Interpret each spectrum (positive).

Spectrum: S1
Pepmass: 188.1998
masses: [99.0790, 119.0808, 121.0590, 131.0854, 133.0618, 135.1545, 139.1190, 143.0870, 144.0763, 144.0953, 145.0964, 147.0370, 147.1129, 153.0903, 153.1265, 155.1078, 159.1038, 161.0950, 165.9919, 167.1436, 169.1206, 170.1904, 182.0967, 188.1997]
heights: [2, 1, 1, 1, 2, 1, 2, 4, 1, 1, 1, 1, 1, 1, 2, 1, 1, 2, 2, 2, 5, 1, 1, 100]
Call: Not annotated. Observed at 5.4 min.

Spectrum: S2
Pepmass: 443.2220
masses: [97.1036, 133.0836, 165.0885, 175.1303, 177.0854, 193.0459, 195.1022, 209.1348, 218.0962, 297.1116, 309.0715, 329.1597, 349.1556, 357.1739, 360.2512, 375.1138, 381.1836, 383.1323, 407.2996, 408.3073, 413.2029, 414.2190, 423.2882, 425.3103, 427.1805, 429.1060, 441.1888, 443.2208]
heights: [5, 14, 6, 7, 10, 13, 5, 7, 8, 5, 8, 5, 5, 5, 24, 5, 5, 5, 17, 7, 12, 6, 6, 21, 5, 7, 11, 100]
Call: The ion is C16H32N6NaO7+. This ion alone may not settle the call. Observed at 5.4 min.

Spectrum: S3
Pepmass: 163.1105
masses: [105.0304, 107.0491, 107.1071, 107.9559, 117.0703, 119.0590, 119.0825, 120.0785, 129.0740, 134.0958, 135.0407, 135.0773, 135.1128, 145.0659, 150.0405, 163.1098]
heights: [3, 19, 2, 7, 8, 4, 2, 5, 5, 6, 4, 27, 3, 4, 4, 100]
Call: By mass alone: 134.0958 C9H12N+, 119.0590 C7H7N2+, 107.0491 C7H7O+. Observed at 5.4 min.

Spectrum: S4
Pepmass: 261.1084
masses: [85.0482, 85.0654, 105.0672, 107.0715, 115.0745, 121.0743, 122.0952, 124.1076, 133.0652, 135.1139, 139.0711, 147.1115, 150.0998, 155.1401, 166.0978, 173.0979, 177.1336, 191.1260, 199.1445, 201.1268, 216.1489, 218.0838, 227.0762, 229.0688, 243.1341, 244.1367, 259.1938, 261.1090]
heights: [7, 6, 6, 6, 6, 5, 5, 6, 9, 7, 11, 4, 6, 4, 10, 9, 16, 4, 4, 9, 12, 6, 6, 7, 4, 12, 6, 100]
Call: Tentative composition C13H18NaO4+. This ion alone may not settle the call. Observed at 5.5 min.

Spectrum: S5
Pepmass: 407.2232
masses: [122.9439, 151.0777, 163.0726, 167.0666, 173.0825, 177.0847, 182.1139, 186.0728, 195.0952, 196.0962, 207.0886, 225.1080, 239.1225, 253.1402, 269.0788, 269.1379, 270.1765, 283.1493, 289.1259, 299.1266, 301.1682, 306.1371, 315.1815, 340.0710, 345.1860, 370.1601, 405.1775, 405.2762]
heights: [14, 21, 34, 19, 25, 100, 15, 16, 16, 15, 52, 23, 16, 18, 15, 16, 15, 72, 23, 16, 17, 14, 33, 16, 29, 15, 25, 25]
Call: Tentative composition C15H31N6O7+. This ion alone may not settle the call. Observed at 5.5 min.

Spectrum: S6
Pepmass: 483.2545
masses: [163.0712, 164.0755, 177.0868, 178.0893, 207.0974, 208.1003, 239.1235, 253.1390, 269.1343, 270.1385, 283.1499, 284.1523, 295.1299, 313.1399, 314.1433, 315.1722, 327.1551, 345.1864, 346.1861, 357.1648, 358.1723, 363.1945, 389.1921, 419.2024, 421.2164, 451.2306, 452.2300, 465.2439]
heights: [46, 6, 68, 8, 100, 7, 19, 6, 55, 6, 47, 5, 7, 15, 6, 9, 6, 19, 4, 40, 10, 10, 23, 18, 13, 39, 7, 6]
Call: No confident match or formula. Observed at 5.5 min.

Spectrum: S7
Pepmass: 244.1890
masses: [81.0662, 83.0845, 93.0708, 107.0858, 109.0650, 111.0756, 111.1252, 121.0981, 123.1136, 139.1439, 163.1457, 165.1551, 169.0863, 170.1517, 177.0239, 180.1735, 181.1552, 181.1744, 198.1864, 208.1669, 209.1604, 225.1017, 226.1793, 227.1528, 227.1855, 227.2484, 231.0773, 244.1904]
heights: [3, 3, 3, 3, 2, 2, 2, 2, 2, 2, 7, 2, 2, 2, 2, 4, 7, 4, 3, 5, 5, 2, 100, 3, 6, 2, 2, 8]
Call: [M+H]+ of C13H25NO3; a weak lead is N-Undecanoylglycine, CCCCCCCCCCC(=O)NCC(=O)O or something close to it. This scan alone may not settle the call. (p = 0.50). Observed at 5.5 min.
Chance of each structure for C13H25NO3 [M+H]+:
- N-Undecanoylglycine, CCCCCCCCCCC(=O)NCC(=O)O, p=50%
- not listed, p=50%
Annotated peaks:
- m/z 180.1735 C12H22N+ (CH2O2 + H2O lost)
- m/z 226.1793 C13H24NO2+ (H2O lost)
- m/z 244.1904 precursor

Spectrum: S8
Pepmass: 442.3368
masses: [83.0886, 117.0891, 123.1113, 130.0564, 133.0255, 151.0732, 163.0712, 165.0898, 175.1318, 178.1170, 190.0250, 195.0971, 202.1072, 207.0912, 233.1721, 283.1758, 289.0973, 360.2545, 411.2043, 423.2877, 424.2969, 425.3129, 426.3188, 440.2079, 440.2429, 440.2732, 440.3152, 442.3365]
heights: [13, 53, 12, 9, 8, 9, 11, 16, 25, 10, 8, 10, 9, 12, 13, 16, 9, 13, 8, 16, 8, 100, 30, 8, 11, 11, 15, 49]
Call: Tentative composition C21H48NO8+. This ion alone may not settle the call. Observed at 5.5 min.

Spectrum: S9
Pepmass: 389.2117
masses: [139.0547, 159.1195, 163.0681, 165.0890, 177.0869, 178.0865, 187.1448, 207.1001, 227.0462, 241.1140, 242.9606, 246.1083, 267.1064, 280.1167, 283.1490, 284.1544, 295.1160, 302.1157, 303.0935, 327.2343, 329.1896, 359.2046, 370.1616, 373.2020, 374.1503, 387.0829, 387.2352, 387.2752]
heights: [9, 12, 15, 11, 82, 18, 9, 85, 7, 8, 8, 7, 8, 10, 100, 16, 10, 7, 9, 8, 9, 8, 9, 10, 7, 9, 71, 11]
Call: Tentative composition C15H29N6O6+. This scan alone may not settle the call. (p = 0.82). Observed at 5.6 min.
Chance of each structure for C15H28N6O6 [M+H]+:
- COCN(COC)c1nc(N(COC)COC)nc(N2COC(C)OC2)n1, p=7%
- COCN(CC=O)c1nc(N(COC)COC)nc(N(COC)COC)n1, p=4%
- not listed, p=89%
Annotated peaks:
- m/z 165.0890 C10H13O2+
- m/z 177.0869 C7H9N6+
- m/z 283.1490 C11H19N6O3+ (C4H10O3 lost)
- m/z 329.1896 C13H25N6O4+ (C2H4O2 lost)

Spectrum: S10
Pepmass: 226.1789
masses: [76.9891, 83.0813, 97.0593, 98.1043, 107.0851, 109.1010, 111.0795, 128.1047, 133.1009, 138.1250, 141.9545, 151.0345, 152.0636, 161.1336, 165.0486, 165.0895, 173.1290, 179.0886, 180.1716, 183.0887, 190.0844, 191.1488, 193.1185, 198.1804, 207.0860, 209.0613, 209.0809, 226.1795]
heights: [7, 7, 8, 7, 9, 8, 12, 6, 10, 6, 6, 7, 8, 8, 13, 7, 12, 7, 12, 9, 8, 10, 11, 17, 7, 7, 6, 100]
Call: Tentative composition C13H24NO2+. This scan alone may not settle the call. Observed at 5.6 min.

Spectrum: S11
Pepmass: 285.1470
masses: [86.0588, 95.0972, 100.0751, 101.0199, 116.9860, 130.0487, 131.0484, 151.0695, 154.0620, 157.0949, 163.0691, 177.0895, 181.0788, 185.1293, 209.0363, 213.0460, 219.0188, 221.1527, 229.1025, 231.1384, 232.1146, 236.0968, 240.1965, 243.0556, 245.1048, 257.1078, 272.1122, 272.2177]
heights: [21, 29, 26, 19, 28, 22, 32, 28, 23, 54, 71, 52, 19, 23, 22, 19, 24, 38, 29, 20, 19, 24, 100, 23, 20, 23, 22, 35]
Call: By mass alone: 100.0751 C5H10NO+, 86.0588 C4H8NO+. Observed at 5.6 min.

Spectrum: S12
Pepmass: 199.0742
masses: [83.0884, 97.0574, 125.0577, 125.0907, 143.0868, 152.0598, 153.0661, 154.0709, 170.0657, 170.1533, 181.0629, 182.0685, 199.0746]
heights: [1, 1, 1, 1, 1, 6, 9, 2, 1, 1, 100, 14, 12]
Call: Tentative composition C13H11O2+. (p = 0.57). Observed at 5.6 min.
Chance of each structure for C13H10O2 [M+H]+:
- 2-phenylbenzoic acid, O=C(O)c1ccccc1-c1ccccc1, p=26%
- not listed, p=74%
Annotated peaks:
- m/z 181.0629 C13H9O+ (H2O lost)
- m/z 199.0746 precursor

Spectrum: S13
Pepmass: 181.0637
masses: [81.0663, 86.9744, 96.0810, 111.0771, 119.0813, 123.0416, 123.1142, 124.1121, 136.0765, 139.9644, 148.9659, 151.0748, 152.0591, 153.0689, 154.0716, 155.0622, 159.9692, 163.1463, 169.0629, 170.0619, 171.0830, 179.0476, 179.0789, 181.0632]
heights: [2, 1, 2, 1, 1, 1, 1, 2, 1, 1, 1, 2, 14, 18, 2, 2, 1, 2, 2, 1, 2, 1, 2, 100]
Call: Neutral losses: CO to 153.0689. Observed at 5.6 min.

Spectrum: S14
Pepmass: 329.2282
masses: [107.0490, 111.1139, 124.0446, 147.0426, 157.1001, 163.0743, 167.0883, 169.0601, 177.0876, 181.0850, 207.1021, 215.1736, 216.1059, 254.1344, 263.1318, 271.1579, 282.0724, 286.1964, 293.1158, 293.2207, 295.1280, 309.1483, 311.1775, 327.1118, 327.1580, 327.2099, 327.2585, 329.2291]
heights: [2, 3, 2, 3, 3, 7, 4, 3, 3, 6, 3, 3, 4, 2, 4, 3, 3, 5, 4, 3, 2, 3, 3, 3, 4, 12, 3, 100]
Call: Tentative composition C16H34NaO5+. This ion alone may not settle the call. Observed at 5.6 min.

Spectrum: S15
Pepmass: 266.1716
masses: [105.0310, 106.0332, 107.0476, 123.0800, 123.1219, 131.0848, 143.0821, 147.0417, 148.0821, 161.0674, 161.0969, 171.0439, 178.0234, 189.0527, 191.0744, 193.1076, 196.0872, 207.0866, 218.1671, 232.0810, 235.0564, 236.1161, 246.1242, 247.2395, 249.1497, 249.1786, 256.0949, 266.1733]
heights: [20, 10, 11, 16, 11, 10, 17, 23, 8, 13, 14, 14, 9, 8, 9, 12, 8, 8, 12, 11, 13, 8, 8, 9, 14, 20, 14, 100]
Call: Neutral losses: CH4S to 218.1671. Observed at 5.7 min.

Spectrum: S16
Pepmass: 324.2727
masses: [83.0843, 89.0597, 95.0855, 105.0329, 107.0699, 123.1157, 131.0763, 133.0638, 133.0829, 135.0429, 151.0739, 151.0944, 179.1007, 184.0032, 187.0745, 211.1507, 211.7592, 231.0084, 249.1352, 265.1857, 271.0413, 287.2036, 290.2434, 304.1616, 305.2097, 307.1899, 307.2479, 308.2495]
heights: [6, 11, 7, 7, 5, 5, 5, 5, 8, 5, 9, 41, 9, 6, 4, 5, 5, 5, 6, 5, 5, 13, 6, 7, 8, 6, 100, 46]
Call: By mass alone: 95.0855 C7H11+, 89.0597 C4H9O2+, 83.0843 C6H11+. Observed at 5.7 min.

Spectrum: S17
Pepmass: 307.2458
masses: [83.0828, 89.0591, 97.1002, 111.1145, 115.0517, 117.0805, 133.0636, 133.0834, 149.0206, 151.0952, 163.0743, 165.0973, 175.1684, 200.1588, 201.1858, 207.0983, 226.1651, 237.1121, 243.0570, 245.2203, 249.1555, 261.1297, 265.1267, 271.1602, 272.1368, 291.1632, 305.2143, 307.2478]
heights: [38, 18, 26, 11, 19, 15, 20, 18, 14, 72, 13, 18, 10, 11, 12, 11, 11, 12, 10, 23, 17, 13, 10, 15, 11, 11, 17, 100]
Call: By mass alone: 97.1002 C7H13+, 89.0591 C4H9O2+. Often a marker: 89.0591 (polyethylene glycol unit); isomers are possible. Observed at 5.7 min.

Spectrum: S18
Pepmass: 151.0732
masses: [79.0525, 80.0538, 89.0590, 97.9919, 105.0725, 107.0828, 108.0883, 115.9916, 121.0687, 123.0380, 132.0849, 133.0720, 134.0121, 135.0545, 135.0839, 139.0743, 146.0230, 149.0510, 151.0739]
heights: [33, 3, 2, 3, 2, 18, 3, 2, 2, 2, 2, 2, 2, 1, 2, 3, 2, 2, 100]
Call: Neutral losses: CO2 to 107.0828. By mass alone: 89.0590 C4H9O2+. Observed at 5.7 min.

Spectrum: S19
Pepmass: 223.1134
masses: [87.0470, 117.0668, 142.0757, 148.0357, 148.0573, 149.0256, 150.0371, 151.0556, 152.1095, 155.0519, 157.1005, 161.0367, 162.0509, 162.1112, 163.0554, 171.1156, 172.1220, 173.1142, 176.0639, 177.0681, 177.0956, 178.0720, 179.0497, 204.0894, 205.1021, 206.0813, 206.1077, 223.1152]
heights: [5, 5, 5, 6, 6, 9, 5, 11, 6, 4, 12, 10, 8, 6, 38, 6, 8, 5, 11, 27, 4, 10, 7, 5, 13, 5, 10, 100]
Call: Neutral losses: H2O to 205.1021. Observed at 5.7 min.

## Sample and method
Source given for the study: Sediment community
MS platform: maXis
Study design: Standards and controls accompanying a study of the metabolome of Belizean sediment. The runs include pure compound standards, a resin blank and sediment extracts made with different solvents.
Material: sediment extract
Method: maXis
Extract: ethyl acetate
Project: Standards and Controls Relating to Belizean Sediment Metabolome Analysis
Tags: Sediment metabolome
